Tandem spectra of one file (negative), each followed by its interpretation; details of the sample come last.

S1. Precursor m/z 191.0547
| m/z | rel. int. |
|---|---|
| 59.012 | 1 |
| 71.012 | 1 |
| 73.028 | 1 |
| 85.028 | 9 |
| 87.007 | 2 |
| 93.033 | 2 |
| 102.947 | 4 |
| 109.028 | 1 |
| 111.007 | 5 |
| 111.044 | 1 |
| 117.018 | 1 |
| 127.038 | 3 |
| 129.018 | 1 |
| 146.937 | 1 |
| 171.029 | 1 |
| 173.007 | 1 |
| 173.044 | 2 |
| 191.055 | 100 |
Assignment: [M-H]- of C7H12O6, probably Quinic acid, O=C(O)C1(O)CC(O)C(O)C(O)C1. Class: Organooxygen compounds. Eluted at 620 s. Collision energy 30.
Candidates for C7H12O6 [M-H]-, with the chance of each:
  Quinic acid, O=C(O)C1(O)CC(O)C(O)C(O)C1, p=86%
  something else, p=14%
Assigned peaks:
  59.012 C2H3O2- acetate or sugar cross-ring ion
  71.012 C3H3O2-
  73.028 C3H5O2-
  85.028 C4H5O2-
  87.007 C3H3O3-
  93.033 C6H5O- (loss of CH6O5)
  109.028 C6H5O2- (loss of CH6O4)
  111.007 C5H3O3- (loss of C2H8O3)
  111.044 C6H7O2- (loss of CH4O4)
  117.018 C4H5O4- (loss of C3H6O2)
  127.038 C6H7O3- (loss of CH2O2 + H2O)
  129.018 C5H5O4- (loss of C2H6O2)
  173.044 C7H9O5- (loss of H2O)
  191.055 C7H11O6- (precursor)

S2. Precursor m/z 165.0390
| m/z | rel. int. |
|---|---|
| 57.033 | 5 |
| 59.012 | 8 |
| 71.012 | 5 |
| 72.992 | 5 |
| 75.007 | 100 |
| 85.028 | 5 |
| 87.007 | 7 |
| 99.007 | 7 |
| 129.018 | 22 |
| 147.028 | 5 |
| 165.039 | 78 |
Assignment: [M-H]- of C5H10O6, probably Xylonic acid, O=C(O)C(O)C(O)C(O)CO. Class: Organooxygen compounds. Eluted at 621 s. Collision energy 30.
Candidates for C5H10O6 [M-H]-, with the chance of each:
  Xylonic acid, O=C(O)C(O)C(O)C(O)CO, p=78%
  something else, p=22%
Assigned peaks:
  57.033 C3H5O-
  59.012 C2H3O2- acetate or sugar cross-ring ion
  71.012 C3H3O2- (loss of C2H6O4)
  72.992 C2HO3- (loss of C3H8O3)
  75.007 C2H3O3- (loss of C3H6O3)
  85.028 C4H5O2- (loss of CH4O4)
  87.007 C3H3O3- (loss of C2H6O3)
  99.007 C4H3O3- (loss of CH6O3)
  129.018 C5H5O4- (loss of 2 H2O)
  147.028 C5H7O5- (loss of H2O)
  165.039 C5H9O6- (precursor)

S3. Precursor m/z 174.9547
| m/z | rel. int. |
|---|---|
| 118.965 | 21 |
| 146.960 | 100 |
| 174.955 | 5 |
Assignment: Probably not a sample metabolite as such: calcium adduct ion, CaC3H3O6-. A better scan would help confirm this. Eluted at 621 s. Collision energy 30.

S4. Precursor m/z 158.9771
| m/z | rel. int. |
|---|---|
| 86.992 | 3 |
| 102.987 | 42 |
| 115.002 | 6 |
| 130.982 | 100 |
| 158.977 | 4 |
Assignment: Probably not a sample metabolite as such: magnesium adduct ion, MgC3H3O6-. Eluted at 621 s. Collision energy 30.

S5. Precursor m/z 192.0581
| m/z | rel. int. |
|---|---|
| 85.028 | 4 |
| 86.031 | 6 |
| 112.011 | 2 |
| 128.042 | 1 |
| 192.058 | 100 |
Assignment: Composition C7H11O6-; not identified further. The selected precursor is its M+1 isotope peak. Eluted at 623 s. Collision energy 30.

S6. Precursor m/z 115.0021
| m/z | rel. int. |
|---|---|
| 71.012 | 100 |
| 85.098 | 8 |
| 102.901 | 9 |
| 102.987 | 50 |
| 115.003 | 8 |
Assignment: Likely formula C4H4O4 ([M-H]-, ion C4H3O4-). Eluted at 624 s. Collision energy 30.
Candidates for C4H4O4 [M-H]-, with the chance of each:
  Fumaric acid, O=C(O)C=CC(=O)O, p=41%
  something else, p=59%
Assigned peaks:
  71.012 C3H3O2- (loss of CO2)
  115.003 C4H3O4- (precursor)

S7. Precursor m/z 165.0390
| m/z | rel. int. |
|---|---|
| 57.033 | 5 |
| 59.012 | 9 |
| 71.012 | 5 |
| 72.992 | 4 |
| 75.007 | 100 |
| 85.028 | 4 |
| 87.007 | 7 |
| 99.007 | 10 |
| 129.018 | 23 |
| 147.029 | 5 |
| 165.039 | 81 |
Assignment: [M-H]- of C5H10O6, probably Xylonic acid, O=C(O)C(O)C(O)C(O)CO. Class: Organooxygen compounds. Eluted at 624 s. Collision energy 30.
Candidates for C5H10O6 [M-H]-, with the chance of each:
  Xylonic acid, O=C(O)C(O)C(O)C(O)CO, p=78%
  something else, p=22%
Assigned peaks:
  57.033 C3H5O-
  59.012 C2H3O2- acetate or sugar cross-ring ion
  71.012 C3H3O2- (loss of C2H6O4)
  72.992 C2HO3- (loss of C3H8O3)
  75.007 C2H3O3- (loss of C3H6O3)
  85.028 C4H5O2- (loss of CH4O4)
  87.007 C3H3O3- (loss of C2H6O3)
  99.007 C4H3O3- (loss of CH6O3)
  129.018 C5H5O4- (loss of 2 H2O)
  147.029 C5H7O5- (loss of H2O)
  165.039 C5H9O6- (precursor)

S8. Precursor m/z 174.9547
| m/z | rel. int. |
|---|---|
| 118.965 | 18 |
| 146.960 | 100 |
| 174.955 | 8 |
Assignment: Probably not a sample metabolite as such: calcium adduct ion, CaC3H3O6-. Eluted at 624 s. Collision energy 30.

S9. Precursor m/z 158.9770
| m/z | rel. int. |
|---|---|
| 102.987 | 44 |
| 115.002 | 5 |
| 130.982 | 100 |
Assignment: Probably not a sample metabolite as such: magnesium adduct ion, MgC3H3O6-. Eluted at 624 s. Collision energy 30.

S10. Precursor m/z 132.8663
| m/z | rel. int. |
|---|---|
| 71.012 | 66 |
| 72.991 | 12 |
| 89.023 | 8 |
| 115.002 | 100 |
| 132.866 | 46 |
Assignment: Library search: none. No confident formula. The spectrum may be mixed. Eluted at 626 s. Collision energy 30.

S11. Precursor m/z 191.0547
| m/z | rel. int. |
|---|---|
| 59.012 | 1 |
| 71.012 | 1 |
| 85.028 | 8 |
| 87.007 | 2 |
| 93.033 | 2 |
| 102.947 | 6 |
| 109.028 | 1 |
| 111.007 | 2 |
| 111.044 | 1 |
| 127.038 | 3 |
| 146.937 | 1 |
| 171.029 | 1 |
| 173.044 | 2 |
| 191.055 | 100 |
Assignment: [M-H]- of C7H12O6, probably Quinic acid, O=C(O)C1(O)CC(O)C(O)C(O)C1. Class: Organooxygen compounds. Eluted at 627 s. Collision energy 30.
Candidates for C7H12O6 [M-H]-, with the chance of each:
  Quinic acid, O=C(O)C1(O)CC(O)C(O)C(O)C1, p=88%
  something else, p=12%
Assigned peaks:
  59.012 C2H3O2- acetate or sugar cross-ring ion
  71.012 C3H3O2-
  85.028 C4H5O2-
  87.007 C3H3O3-
  93.033 C6H5O- (loss of CH6O5)
  109.028 C6H5O2- (loss of CH6O4)
  111.007 C5H3O3- (loss of C2H8O3)
  111.044 C6H7O2- (loss of CH4O4)
  127.038 C6H7O3- (loss of CH2O2 + H2O)
  173.044 C7H9O5- (loss of H2O)
  191.055 C7H11O6- (precursor)

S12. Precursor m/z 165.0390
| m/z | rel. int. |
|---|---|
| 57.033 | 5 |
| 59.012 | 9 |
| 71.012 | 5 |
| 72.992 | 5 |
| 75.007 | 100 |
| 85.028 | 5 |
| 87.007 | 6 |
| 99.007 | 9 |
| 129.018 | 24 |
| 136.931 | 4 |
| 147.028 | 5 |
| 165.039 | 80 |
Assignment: [M-H]- of C5H10O6, probably Xylonic acid, O=C(O)C(O)C(O)C(O)CO. Class: Organooxygen compounds. Eluted at 627 s. Collision energy 30.
Candidates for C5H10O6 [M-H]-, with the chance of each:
  Xylonic acid, O=C(O)C(O)C(O)C(O)CO, p=78%
  something else, p=22%
Assigned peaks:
  57.033 C3H5O-
  59.012 C2H3O2- acetate or sugar cross-ring ion
  71.012 C3H3O2- (loss of C2H6O4)
  72.992 C2HO3- (loss of C3H8O3)
  75.007 C2H3O3- (loss of C3H6O3)
  85.028 C4H5O2- (loss of CH4O4)
  87.007 C3H3O3- (loss of C2H6O3)
  99.007 C4H3O3- (loss of CH6O3)
  129.018 C5H5O4- (loss of 2 H2O)
  147.028 C5H7O5- (loss of H2O)
  165.039 C5H9O6- (precursor)

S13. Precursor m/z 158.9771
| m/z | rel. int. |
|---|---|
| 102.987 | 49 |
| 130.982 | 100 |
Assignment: Probably not a sample metabolite as such: magnesium adduct ion, MgC3H3O6-. Eluted at 627 s. Collision energy 30.

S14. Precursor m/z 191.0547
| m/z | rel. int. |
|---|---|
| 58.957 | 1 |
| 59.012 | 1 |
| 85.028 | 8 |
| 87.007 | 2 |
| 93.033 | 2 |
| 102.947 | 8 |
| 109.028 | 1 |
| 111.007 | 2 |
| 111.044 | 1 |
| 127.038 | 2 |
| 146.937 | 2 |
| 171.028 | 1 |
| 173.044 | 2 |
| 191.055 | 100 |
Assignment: [M-H]- of C7H12O6, probably Quinic acid, O=C(O)C1(O)CC(O)C(O)C(O)C1. Class: Organooxygen compounds. Eluted at 630 s. Collision energy 30.
Candidates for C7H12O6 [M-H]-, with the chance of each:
  Quinic acid, O=C(O)C1(O)CC(O)C(O)C(O)C1, p=89%
  something else, p=11%
Assigned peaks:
  59.012 C2H3O2- acetate or sugar cross-ring ion
  85.028 C4H5O2-
  87.007 C3H3O3-
  93.033 C6H5O- (loss of CH6O5)
  109.028 C6H5O2- (loss of CH6O4)
  111.007 C5H3O3- (loss of C2H8O3)
  111.044 C6H7O2- (loss of CH4O4)
  127.038 C6H7O3- (loss of CH2O2 + H2O)
  173.044 C7H9O5- (loss of H2O)
  191.055 C7H11O6- (precursor)

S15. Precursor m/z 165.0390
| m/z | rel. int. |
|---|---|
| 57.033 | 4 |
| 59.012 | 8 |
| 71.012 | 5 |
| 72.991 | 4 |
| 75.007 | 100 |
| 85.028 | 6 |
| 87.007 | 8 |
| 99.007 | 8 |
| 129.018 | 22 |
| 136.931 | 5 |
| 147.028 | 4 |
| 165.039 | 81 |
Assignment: [M-H]- of C5H10O6, probably Xylonic acid, O=C(O)C(O)C(O)C(O)CO. Class: Organooxygen compounds. Eluted at 630 s. Collision energy 30.
Candidates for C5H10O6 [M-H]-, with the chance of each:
  Xylonic acid, O=C(O)C(O)C(O)C(O)CO, p=78%
  something else, p=22%
Assigned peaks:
  57.033 C3H5O-
  59.012 C2H3O2- acetate or sugar cross-ring ion
  71.012 C3H3O2- (loss of C2H6O4)
  75.007 C2H3O3- (loss of C3H6O3)
  85.028 C4H5O2- (loss of CH4O4)
  87.007 C3H3O3- (loss of C2H6O3)
  99.007 C4H3O3- (loss of CH6O3)
  129.018 C5H5O4- (loss of 2 H2O)
  165.039 C5H9O6- (precursor)

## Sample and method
Organism: Homo sapiens
Mass spectrometer: Thermo Q Exactive Plus Orbitrap
Study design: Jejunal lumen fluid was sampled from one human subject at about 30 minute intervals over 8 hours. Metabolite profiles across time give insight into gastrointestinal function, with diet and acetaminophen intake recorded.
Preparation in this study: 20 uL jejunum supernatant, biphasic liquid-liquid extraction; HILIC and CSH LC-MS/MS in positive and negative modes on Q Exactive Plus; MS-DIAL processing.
Sample: material: jejunum lumen supernatant; time: time point 5; method: HILIC, negative mode; factor: Time point 5
Study: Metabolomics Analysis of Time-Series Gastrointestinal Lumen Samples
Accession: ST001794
